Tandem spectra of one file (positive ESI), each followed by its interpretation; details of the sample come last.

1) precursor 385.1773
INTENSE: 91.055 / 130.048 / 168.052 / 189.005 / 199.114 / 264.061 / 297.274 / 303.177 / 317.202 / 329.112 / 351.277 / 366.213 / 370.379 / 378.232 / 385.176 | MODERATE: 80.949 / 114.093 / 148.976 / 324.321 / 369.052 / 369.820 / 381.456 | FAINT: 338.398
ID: Precursor loses C4H8 to 329.112. Low-mass fragments fit 91.055 C7H7+. Often a marker: 91.055 (benzyl or tropylium); isomers are possible. Eluted at 404 s.

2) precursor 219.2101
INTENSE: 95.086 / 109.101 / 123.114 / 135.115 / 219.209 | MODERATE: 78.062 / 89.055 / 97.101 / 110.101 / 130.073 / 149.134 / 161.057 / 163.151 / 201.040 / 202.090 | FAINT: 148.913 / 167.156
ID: Low-mass fragments fit 97.101 C7H13+, 95.086 C7H11+. Eluted at 406 s.

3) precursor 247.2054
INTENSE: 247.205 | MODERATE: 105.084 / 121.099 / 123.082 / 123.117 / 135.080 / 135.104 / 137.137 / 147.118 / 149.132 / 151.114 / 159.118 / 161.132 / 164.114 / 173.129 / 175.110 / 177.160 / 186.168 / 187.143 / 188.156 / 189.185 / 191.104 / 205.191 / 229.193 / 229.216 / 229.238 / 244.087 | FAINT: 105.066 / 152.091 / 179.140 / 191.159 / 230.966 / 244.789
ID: The ion is C17H27O+. Eluted at 428 s.

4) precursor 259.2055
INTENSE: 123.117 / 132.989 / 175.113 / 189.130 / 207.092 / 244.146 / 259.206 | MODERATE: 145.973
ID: Ion formula probably C18H27O+. Eluted at 431 s.

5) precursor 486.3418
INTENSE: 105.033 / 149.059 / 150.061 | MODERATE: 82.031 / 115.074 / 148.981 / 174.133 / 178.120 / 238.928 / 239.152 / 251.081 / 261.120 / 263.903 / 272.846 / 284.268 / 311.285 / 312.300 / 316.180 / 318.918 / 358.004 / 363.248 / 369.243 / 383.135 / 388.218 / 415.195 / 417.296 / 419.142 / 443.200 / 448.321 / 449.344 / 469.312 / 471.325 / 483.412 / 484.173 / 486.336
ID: Ion formula probably C26H48NO7+. Eluted at 442 s.

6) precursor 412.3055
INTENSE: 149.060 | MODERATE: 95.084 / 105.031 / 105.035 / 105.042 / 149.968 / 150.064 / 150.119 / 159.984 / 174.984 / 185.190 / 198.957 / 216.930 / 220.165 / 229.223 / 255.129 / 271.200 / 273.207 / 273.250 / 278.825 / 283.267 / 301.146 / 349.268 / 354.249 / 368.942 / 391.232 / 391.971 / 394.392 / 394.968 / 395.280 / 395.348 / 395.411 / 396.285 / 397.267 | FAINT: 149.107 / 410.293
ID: Ion formula probably C23H42NO5+. Eluted at 469 s.

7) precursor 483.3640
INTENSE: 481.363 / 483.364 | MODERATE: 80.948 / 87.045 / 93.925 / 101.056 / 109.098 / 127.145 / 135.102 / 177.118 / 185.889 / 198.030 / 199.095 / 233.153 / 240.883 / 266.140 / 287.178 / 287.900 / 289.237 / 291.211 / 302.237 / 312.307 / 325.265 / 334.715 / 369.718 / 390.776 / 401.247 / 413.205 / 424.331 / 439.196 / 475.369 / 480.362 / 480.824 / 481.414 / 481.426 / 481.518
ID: Ion formula probably C26H52NaO6+. Another ion of the same compound would help confirm this. Eluted at 512 s.

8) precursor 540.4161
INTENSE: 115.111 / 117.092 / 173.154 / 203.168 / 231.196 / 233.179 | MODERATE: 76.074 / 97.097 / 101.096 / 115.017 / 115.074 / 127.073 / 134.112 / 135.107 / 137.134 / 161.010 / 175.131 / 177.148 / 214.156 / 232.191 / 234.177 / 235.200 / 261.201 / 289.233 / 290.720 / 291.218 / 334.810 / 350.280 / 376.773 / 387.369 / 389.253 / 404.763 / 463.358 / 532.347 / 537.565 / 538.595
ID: Low-mass fragments fit 137.134 C10H17+, 76.074 C3H10NO+. Eluted at 519 s.

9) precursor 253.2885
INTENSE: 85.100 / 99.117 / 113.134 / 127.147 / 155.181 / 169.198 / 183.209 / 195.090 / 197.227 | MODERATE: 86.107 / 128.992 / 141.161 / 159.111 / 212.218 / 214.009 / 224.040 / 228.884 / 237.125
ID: The ion is C18H37+. Much of the strong signal is not assigned to this ion. Eluted at 533 s.

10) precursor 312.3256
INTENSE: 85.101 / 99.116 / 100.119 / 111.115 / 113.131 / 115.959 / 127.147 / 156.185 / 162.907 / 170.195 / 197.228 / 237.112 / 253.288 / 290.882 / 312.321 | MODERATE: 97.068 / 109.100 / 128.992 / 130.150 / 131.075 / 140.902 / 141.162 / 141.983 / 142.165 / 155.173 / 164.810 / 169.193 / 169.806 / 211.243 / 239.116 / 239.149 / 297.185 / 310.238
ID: Ion formula probably C20H42NO+. Much of the strong signal is not assigned to this ion. Eluted at 533 s.

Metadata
Species: Homo sapiens
MS platform: maXis
Material: skin swab, Armpit
Time: week 8
Treatment: personal products resumed
Method: C18 positive ESI, maXis Q-TOF
Clinical group: healthy
Data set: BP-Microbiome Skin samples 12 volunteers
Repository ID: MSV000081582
